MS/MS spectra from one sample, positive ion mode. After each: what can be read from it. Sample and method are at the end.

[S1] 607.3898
LARGE: 495.266 [C30H40O4P+]
MEDIUM: 439.203 [C26H32O4P+]; 551.329 [C34H48O4P+ loss of C4H8]
SMALL: 383.140
Call: C38H56O4P+; most likely C38H55O4P as [M+H]+. No structure assigned. Class: Organic phosphoric acids and derivatives. RT = 3529 s.
Structure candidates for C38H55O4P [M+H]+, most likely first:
  CC(C)(C)c1ccc(OP(=O)(Oc2ccc(C(C)(C)C)cc2C(C)(C)C)Oc2ccc(C(C)(C)C)cc2C(C)(C)C)cc1 (in silico): 0.16
  (2-tert-butylphenyl) bis(2,4-ditert-butylphenyl) phosphate, CC(C)(C)c1ccc(OP(=O)(Oc2ccccc2C(C)(C)C)Oc2ccc(C(C)(C)C)cc2C(C)(C)C)c(C(C)(C)C)c1: 0.04
  other: 0.80

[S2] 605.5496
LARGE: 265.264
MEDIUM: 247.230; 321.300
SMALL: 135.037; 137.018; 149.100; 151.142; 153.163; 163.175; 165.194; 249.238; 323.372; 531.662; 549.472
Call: The ion is C39H73O4+. This scan alone may not settle the call. RT = 3530 s

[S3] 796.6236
LARGE: 183.991 [C7H5O4P+•]; 655.641 [C45H83O2+]
SMALL: 656.320; 736.647; 737.635
Call: Best ion formula, uncertain: C46H87NO7P+. This scan alone may not settle the call. RT = 3530 s

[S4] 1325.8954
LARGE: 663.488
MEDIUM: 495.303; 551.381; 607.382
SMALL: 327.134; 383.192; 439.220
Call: Best ion formula, uncertain: C84H127O8P2+. This ion alone may not settle the call. Some main peaks are unassigned, so the spectrum may be mixed. RT = 3531 s

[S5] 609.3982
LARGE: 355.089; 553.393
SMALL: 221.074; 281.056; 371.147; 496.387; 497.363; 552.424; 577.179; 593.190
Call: Best ion formula, uncertain: C38H56O4P+. What was isolated is the M+2 isotope of that ion. RT = 3534 s

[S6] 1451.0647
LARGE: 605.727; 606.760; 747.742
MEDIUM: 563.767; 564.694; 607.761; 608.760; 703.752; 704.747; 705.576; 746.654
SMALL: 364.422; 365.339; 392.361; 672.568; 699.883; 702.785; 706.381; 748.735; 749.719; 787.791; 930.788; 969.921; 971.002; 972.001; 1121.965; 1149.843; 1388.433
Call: Best ion formula, uncertain: C79H154NO17P2+. This scan alone may not settle the call. Some main peaks are unassigned, so the spectrum may be mixed. RT = 3534 s

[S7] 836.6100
LARGE: 146.982 [C2H5NaO4P+]; 631.566; 653.547
MEDIUM: 184.073; 777.541 [C43H79NaO8P+ loss of C3H9N]
SMALL: 265.253; 293.284; 467.253 [C23H41NaO6P+]; 495.285; 836.615 [precursor]
Call: Tentatively the lipid PC 38:2 (C46H88NO8P, [M+Na]+). This scan alone may not settle the call. RT = 3546 s

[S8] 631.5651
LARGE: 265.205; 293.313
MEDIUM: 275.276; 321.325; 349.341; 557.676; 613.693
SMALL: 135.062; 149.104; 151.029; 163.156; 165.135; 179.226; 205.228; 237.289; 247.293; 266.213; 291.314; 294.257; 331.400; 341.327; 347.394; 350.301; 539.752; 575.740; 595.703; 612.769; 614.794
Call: The ion is C41H75O4+. This scan alone may not settle the call. Some main peaks are unassigned, so the spectrum may be mixed. RT = 3554 s

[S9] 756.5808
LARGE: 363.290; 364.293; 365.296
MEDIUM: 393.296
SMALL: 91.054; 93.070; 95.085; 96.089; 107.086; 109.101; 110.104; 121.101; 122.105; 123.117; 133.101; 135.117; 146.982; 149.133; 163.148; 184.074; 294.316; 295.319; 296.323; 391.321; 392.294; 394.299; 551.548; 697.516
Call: Fragments with one fitting formula: 121.101 C9H13+, 109.101 C8H13+, 107.086 C8H11+, 95.085 C7H11+, 93.070 C7H9+. Formula: undetermined. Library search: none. RT = 3559 s

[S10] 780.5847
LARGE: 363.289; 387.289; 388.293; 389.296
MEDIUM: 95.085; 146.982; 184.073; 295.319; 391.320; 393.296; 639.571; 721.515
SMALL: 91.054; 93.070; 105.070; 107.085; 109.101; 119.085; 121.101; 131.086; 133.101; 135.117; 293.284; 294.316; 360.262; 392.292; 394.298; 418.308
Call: Fragments with one fitting formula: 135.117 C10H15+, 133.101 C10H13+, 131.086 C10H11+, 121.101 C9H13+, 119.085 C9H11+, 109.101 C8H13+, 107.085 C8H11+, 105.070 C8H9+, 95.085 C7H11+, 93.070 C7H9+, 91.054 C7H7+. Formula: undetermined. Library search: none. RT = 3564 s

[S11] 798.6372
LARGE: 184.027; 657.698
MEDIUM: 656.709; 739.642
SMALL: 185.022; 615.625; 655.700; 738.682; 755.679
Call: Best ion formula, uncertain: C46H89NO7P+. This scan alone may not settle the call. RT = 3566 s

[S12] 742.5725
LARGE: 339.289 [C21H39O3+]; 353.305 [C22H41O3+]
MEDIUM: 184.073 [C5H15NO4P+]; 404.292 [C21H43NO4P+]; 683.498 [C39H72O7P+ loss of C3H9N]
SMALL: 95.085; 97.101; 109.101; 135.117; 146.982; 265.253; 292.300; 306.316; 311.258; 325.274 [C20H37O3+]; 337.274 [C21H37O3+]; 365.305 [C23H41O3+]; 367.321 [C23H43O3+]; 371.408; 372.412; 379.320; 390.277 [C20H41NO4P+]; 406.309; 537.524 [C35H69O3+]; 742.571 [precursor]
Call: Best ion formula, uncertain: C42H81NO7P+. RT = 3569 s

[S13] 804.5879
LARGE: 392.296 [C27H38NO+]; 446.338 [C24H49NO4P+]; 605.597
MEDIUM: 413.308 [C30H39N+•]; 418.303; 786.613
SMALL: 183.958; 294.361; 359.250; 387.269 [C28H35O+]; 444.432; 619.616 [C45H79+]; 663.604; 746.627; 760.538
Call: Best ion formula, uncertain: C47H83NO7P+. RT = 3572 s

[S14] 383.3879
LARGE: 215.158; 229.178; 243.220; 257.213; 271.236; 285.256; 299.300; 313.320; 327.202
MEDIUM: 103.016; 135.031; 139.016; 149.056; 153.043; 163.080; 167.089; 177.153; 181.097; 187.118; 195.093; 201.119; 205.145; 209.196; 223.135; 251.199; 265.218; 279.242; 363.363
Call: Best ion formula, uncertain: C25H51O2+. Some main peaks are unassigned, so the spectrum may be mixed. RT = 3577 s

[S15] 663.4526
LARGE: 495.266 [C30H40O4P+]; 551.329 [C34H48O4P+]
MEDIUM: 607.391 [C38H56O4P+ loss of C4H8]
SMALL: 439.203 [C26H32O4P+]
Call: [M+H]+ of C42H63O4P; probably Tris(2,4-di-tert-butylphenyl)phosphate, CC(C)(C)c1ccc(OP(=O)(Oc2ccc(C(C)(C)C)cc2C(C)(C)C)Oc2ccc(C(C)(C)C)cc2C(C)(C)C)c(C(C)(C)C)c1 or a near isomer. Class: Organic phosphoric acids and derivatives. RT = 3580 s.
Structure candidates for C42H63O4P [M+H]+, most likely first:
  Tris(2,4-di-tert-butylphenyl)phosphate, CC(C)(C)c1ccc(OP(=O)(Oc2ccc(C(C)(C)C)cc2C(C)(C)C)Oc2ccc(C(C)(C)C)cc2C(C)(C)C)c(C(C)(C)C)c1: 0.40
  tris(3,5-ditert-butylphenyl) phosphate, CC(C)(C)c1cc(OP(=O)(Oc2cc(C(C)(C)C)cc(C(C)(C)C)c2)Oc2cc(C(C)(C)C)cc(C(C)(C)C)c2)cc(C(C)(C)C)c1: 0.04
  other: 0.56

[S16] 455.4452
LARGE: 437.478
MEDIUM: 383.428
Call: Best ion formula, uncertain: C29H59O3+. This scan alone may not settle the call. Some main peaks are unassigned, so the spectrum may be mixed. RT = 3581 s

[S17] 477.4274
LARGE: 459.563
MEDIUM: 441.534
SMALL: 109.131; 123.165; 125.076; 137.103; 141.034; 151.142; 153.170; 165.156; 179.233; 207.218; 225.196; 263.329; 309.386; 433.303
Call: Best ion formula, uncertain: C29H58NaO3+. This ion alone may not settle the call. RT = 3582 s

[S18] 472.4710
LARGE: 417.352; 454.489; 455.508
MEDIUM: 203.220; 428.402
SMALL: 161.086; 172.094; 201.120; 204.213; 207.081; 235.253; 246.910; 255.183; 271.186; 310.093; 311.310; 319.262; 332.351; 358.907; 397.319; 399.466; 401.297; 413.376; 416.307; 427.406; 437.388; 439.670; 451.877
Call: Best ion formula, uncertain: C29H62NO3+. This scan alone may not settle the call. Some main peaks are unassigned, so the spectrum may be mixed. RT = 3589 s

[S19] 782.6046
LARGE: 146.982; 184.073 [C5H15NO4P+]
MEDIUM: 95.085 [C7H11+]; 390.309; 391.312; 577.510
SMALL: 91.054 [C7H7+]; 93.070 [C7H9+]; 97.101 [C7H13+]; 105.070 [C8H9+]; 107.085 [C8H11+]; 109.101 [C8H13+]; 119.086 [C9H11+]; 120.966; 121.101 [C9H13+]; 123.117 [C9H15+]; 125.000 [C2H6O4P+]; 133.101 [C10H13+]; 135.117 [C10H15+]; 264.269 [C18H34N+]; 294.316 [C20H40N+]; 295.319; 296.322; 389.305 [C25H41O3+]; 392.293 [C20H43NO4P+]; 393.296; 599.494; 723.532 [C42H76O7P+ loss of C3H9N]
Call: Best ion formula, uncertain: C45H85NO7P+. This scan alone may not settle the call. RT = 3604 s

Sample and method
Source: Homo sapiens
Acquired on: LTQ Orbitrap Velos
Preparation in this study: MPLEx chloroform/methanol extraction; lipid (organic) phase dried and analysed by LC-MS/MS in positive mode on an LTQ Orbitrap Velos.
Material: Calu-3 2B4 cells
Method: lipidomics, positive mode
Time: 12 hours
Treatment: MERS-CoV delta35 mutant infection
Project: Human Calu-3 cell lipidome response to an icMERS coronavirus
